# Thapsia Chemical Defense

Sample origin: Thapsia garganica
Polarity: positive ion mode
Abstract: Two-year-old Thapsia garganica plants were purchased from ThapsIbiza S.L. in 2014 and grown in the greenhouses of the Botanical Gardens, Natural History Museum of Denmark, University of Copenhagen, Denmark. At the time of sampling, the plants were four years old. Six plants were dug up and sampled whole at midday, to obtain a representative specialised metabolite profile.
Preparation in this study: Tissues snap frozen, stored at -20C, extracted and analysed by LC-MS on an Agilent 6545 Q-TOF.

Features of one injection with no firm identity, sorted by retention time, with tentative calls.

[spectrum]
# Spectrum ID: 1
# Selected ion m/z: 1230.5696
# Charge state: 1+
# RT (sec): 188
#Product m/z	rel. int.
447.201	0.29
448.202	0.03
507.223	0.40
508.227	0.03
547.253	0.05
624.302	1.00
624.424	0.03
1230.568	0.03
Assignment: Tentative composition C62H88NO24+. This ion alone may not settle the call. Much of the strong signal is not assigned to this ion.

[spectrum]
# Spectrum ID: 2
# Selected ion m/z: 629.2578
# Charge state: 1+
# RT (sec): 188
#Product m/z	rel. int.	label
43.017	0.21	C2H3O+
43.053	0.05	C3H7+
55.054	0.52	C4H7+
83.049	1.00	C5H7O+
84.052	0.04
125.059	0.05	C7H9O2+
142.077	0.04
143.086	0.20	C11H11+
145.100	0.05	C11H13+
147.080	0.09	C10H11O+
161.095	0.19	C11H13O+
169.065	0.10	C12H9O+
171.079	0.28	C12H11O+
173.095	0.08	C12H13O+
185.094	0.08
189.091	0.60	C12H13O2+
190.094	0.06
199.075	0.07	C13H11O2+
203.106	0.08	C13H15O2+
205.086	0.09	C12H13O3+
207.100	0.05
213.090	0.22	C14H13O2+
215.106	0.09	C14H15O2+
231.102	0.28	C14H15O3+
241.087	0.05
253.079	0.05
259.096	0.05	C15H15O4+
293.114	0.06	C17H18NaO3+
Assignment: Tentative composition C31H42NaO12+. A better scan would help confirm this. Estimated probability 0.81.

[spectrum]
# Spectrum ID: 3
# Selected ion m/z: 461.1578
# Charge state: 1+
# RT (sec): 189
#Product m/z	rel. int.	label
53.037	0.03
55.054	1.00	C4H7+
83.049	0.88	C5H7O+
83.083	0.05
84.052	0.07
103.053	0.08	C8H7+
131.049	0.49	C9H7O+
178.054	0.07
Assignment: C25H26NaO7+; most likely C25H26O7 as [M+Na]+. No structure assigned. A better scan would help confirm this. Estimated probability 0.90.

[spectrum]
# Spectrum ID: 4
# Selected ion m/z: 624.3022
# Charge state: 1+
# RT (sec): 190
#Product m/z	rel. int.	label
43.018	0.44	C2H3O+
43.052	0.03
55.054	0.27	C4H7+
82.905	0.03
83.048	1.00	C5H7O+
83.096	0.04
84.052	0.16
130.088	0.07
143.084	0.23	C11H11+
157.063	0.21
157.097	0.16
161.097	0.04
171.080	0.12	C12H11O+
189.092	0.62
200.077	0.06	C5H14NO7+
200.096	0.02
213.093	0.14
215.106	0.12	C14H15O2+
231.101	0.49	C14H15O3+
231.156	0.03
234.087	0.11	C13H14O4+•
234.102	0.06
241.289	0.03
268.864	0.15
395.130	0.03
410.844	0.04
Assignment: C31H46NO12+; most likely C31H42O12 as [M+NH4]+. No structure assigned. Estimated probability 0.87.

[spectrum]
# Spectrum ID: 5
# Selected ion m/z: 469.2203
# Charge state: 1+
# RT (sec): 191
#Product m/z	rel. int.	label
133.060	0.05
150.947	0.05
173.019	0.52	C8H6NaO3+
173.057	0.28	C9H10NaO2+
173.190	0.04
181.081	0.03
217.045	0.04	C10H10NaO4+
270.278	0.06
292.124	0.04
298.114	0.03
300.094	0.27
301.104	0.47
301.303	0.06
306.121	0.06
309.147	0.13
325.132	0.07
338.150	0.08
423.176	0.34	C23H28NaO6+ (loss of C2H6O)
423.283	0.03
435.139	0.09
437.145	0.13
437.194	1.00	C24H30NaO6+ (loss of CH4O)
437.374	0.03
437.980	0.04
438.048	0.02
438.199	0.07
439.007	0.03
451.150	0.06
Assignment: C25H34NaO7+; most likely C25H34O7 as [M+Na]+. No structure assigned. A better scan would help confirm this. Estimated probability 0.88.

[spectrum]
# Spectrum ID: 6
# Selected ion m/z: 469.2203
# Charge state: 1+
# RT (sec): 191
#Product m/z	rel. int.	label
89.060	0.20
93.068	0.15
93.091	0.02
119.082	0.03
136.930	0.07
146.029	0.06
173.020	1.00	C8H6NaO3+
173.088	0.02
217.837	0.06
293.217	0.09
309.254	0.02
395.943	0.05
437.190	0.05	C24H30NaO6+ (loss of CH4O)
Assignment: Tentative composition C25H34NaO7+. Estimated probability 0.61.

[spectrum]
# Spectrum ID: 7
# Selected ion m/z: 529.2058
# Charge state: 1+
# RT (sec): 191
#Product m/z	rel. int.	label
55.053	0.02	C4H7+ (piece *C(C)=CC)
83.049	0.14	C5H7O+ (piece *C(=O)C(C)=CC)
83.109	0.01
123.039	0.02
179.081	0.01
193.083	0.31	C9H14NaO3+
193.199	0.01
194.086	0.03
239.087	0.02	C10H16NaO5+
249.087	0.02	C15H14NaO2+
267.099	0.04	C15H16NaO3+
291.122	0.09	C16H19O5+ (piece *C(C)C(OC(=O)C(C)=CC)c1cc(OC)c2c(c1)OCO2)
301.140	0.01
321.126	0.01
367.149	0.01
409.233	0.02
414.986	0.01
429.152	0.10
453.215	0.01
469.221	0.02
488.216	0.01
494.372	0.01
529.205	1.00	C26H34NaO10+ (precursor)
Assignment: Likely Neohelmanthicin A, CC=C(C)C(=O)OC(c1cc(OC)c2c(c1)OCO2)C(C)OC(=O)C(C)(O)C(C)OC(=O)C(C)=CC (C26H34O10, [M+Na]+). Estimated probability 0.71.
Possible structures for C26H34O10 [M+Na]+ (probability): Neohelmanthicin A, CC=C(C)C(=O)OC(c1cc(OC)c2c(c1)OCO2)C(C)OC(=O)C(C)(O)C(C)OC(=O)C(C)=CC, p=0.71 | CC=C(C)C(=O)OC(c1cc(OC)c2c(c1)OCO2)C(C)OC(=O)C(C)(OC(=O)C(C)=CC)C(C)O, p=0.03 | not listed, p=0.26

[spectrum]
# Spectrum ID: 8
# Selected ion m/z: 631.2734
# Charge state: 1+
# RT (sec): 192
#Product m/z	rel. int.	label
43.017	0.13	C2H3O+
55.053	0.16	C4H7+
57.069	0.45	C4H9+
71.049	0.11	C4H7O+
83.049	0.41	C5H7O+
143.085	0.45	C11H11+
159.080	0.13	C11H11O+
160.088	0.14	C11H12O+•
161.095	0.31	C11H13O+
171.079	0.38	C12H11O+
173.095	0.24	C12H13O+
185.095	0.32	C13H13O+
188.082	0.19
189.091	1.00	C12H13O2+
199.075	0.13	C13H11O2+
205.086	0.20	C12H13O3+
213.090	0.31	C14H13O2+
215.107	0.31	C14H15O2+
231.101	0.61	C14H15O3+
237.088	0.19	C14H14NaO2+
241.086	0.14	C15H13O3+
249.111	0.18
251.089	0.14
255.099	0.12	C14H16NaO3+
259.096	0.13	C15H15O4+
277.108	0.36	C15H17O5+
295.129	0.11	C17H20NaO3+
387.141	0.15
Assignment: Tentative composition C31H44NaO12+. A better scan would help confirm this. Estimated probability 0.70.
